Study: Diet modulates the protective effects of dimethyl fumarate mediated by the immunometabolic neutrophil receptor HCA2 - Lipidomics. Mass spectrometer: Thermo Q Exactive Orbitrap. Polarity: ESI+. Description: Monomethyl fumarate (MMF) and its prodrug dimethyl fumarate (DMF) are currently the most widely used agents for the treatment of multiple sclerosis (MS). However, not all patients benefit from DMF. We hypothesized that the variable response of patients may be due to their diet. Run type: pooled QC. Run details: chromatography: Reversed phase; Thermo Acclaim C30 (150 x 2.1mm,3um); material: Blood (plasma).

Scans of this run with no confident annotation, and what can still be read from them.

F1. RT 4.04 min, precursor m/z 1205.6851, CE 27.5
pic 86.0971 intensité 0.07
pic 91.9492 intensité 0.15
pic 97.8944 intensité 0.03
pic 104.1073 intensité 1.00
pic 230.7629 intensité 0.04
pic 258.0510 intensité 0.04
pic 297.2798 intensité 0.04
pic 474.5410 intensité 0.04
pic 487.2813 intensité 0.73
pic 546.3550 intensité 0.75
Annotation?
Low-mass fragments fit 104.1073 C5H14NO+, 86.0971 C5H12N+.

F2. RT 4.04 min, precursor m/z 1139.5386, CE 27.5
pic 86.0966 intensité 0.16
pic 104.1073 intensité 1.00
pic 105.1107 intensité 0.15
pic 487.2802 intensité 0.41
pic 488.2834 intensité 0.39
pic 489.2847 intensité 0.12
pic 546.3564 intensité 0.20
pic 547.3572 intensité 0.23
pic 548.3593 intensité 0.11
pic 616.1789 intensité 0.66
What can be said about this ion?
Low-mass fragments fit 104.1073 C5H14NO+, 86.0966 C5H12N+. The spectrum may be mixed.

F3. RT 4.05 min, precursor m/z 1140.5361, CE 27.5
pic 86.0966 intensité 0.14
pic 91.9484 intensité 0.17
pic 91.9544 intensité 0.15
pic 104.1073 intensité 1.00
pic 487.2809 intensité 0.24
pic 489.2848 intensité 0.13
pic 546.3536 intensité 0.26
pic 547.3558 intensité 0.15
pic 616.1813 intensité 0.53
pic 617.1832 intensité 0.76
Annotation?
Low-mass fragments fit 104.1073 C5H14NO+, 86.0966 C5H12N+.

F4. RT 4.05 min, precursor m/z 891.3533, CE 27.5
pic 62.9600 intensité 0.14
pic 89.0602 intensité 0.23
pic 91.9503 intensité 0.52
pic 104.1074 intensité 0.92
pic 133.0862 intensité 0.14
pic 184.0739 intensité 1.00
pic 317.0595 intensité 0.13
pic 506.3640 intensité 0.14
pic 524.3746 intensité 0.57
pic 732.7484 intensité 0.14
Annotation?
Low-mass fragments fit 104.1074 C5H14NO+, 89.0602 C4H9O2+.

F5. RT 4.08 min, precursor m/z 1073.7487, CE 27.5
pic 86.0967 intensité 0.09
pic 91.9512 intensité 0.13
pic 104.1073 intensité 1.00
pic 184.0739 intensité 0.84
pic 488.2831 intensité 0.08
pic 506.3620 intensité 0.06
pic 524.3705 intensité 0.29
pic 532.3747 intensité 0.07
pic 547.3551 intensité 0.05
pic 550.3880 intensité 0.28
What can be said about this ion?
Low-mass fragments fit 104.1073 C5H14NO+, 86.0967 C5H12N+.

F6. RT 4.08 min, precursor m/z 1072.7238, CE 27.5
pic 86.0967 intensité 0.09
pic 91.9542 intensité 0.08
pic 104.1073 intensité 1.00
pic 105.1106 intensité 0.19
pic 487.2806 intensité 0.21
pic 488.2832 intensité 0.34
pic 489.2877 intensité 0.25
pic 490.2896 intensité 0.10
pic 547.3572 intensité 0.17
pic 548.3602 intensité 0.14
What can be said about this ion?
Low-mass fragments fit 104.1073 C5H14NO+, 86.0967 C5H12N+.

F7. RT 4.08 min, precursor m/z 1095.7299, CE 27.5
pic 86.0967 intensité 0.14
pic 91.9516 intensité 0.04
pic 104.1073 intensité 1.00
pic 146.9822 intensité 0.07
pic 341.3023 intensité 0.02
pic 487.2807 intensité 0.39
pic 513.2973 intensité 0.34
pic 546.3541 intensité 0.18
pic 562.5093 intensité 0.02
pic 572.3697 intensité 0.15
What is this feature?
Low-mass fragments fit 104.1073 C5H14NO+, 86.0967 C5H12N+.

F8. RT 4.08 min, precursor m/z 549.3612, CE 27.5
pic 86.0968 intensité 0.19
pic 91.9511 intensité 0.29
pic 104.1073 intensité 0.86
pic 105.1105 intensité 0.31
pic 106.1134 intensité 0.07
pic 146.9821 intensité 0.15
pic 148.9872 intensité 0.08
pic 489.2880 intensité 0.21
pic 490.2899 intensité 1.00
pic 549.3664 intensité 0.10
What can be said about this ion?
Neutral losses: C3H9N to 490.2899. Low-mass fragments fit 104.1073 C5H14NO+, 86.0968 C5H12N+.

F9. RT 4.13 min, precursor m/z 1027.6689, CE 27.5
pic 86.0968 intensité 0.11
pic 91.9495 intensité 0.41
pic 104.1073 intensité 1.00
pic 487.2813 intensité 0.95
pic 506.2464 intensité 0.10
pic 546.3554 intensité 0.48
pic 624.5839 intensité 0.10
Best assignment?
Low-mass fragments fit 104.1073 C5H14NO+, 86.0968 C5H12N+.

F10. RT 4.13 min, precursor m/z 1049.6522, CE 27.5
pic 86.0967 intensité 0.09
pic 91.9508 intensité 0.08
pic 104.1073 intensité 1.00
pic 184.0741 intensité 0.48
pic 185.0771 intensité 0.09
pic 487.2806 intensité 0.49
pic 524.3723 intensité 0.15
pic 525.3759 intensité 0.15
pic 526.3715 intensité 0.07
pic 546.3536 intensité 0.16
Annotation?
Low-mass fragments fit 104.1073 C5H14NO+, 86.0967 C5H12N+. The spectrum may be mixed.

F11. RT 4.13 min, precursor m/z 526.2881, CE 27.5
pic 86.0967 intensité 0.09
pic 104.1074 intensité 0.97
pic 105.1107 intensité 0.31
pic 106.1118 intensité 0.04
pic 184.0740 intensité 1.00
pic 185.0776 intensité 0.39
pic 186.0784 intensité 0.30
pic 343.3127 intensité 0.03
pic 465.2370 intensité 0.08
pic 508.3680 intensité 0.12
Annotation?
Low-mass fragments fit 104.1074 C5H14NO+, 86.0967 C5H12N+. Formula candidates: C27H41N3NaO6+, score 0.10. The spectrum may be mixed.

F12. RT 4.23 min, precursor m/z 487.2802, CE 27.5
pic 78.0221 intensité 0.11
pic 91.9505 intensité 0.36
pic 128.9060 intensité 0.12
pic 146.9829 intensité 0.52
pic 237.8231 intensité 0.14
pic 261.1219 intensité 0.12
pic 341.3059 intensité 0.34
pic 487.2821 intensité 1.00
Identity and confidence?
Likely formula C23H45O7P ([M+Na]+, ion C23H45NaO7P+). This scan alone may not settle the call.
Possible structures for C23H45O7P [M+Na]+ (probability): CCCCCCCCCCCCCCCCCC(=O)OCC(O)COP1(=O)OCCO1 (in silico): 0.15; not listed: 0.85
Peaks: 487.2821 = C23H45NaO7P+ (precursor); 341.3059 = C21H41O3+; 261.1219 = C10H23NaO4P+; 146.9829 = C2H5NaO4P+

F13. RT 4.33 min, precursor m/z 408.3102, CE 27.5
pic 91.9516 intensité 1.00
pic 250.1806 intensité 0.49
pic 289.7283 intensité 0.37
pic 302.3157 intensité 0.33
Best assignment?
Tentative composition C24H42NO4+. Some main peaks are unassigned, so the spectrum may be mixed.

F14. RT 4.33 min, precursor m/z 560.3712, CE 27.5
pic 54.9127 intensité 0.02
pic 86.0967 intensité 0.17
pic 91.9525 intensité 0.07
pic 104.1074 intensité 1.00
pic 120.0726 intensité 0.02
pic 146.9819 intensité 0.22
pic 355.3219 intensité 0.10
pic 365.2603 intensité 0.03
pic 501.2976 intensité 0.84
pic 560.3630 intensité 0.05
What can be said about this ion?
Likely the lipid LPC 19:0 (C27H56NO7P, [M+Na]+).
Peaks: 501.2976 = C24H47NaO7P+; 355.3219 = C22H43O3+; 146.9819 = C2H5NaO4P+; 104.1074 = C5H14NO+; 86.0967 = C5H12N+

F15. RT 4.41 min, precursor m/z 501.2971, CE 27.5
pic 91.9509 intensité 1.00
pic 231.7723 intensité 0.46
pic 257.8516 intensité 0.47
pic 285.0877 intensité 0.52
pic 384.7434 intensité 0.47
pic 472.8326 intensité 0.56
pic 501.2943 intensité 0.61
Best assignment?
Composition C24H47NaO7P+; not identified further. Another ion of the same compound would help confirm this. Some main peaks are unassigned, so the spectrum may be mixed.
